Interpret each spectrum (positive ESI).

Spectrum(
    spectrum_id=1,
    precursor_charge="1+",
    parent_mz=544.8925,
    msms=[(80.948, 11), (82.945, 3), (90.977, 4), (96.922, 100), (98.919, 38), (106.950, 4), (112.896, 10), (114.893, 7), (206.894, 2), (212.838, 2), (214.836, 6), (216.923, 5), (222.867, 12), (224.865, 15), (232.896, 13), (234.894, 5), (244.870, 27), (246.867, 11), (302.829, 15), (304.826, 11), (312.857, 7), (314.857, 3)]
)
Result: Likely inorganic or metal-containing ion. (p = 0.80). RT = 0.6 min

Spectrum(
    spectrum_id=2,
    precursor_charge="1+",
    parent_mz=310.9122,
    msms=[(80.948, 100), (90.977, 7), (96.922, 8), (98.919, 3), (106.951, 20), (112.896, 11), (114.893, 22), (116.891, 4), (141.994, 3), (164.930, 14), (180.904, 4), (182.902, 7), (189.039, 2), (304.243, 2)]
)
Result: Likely inorganic or metal-containing ion. (p = 0.80). RT = 0.6 min

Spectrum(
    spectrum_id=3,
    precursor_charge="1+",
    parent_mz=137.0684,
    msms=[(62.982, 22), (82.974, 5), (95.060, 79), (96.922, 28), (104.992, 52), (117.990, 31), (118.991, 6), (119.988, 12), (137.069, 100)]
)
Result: Ion formula probably C5H10N2NaO+. May be an in-source fragment. RT = 0.6 min

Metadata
Organism or sample type: Hylobates lar
MS platform: Q Exactive
Preparation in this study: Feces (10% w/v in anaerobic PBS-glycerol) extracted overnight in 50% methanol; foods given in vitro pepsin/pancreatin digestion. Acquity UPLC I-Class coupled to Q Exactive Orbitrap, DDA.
Extract: 50% methanol
Material: feces
Method: LC-MS/MS, Q Exactive, DDA
Project: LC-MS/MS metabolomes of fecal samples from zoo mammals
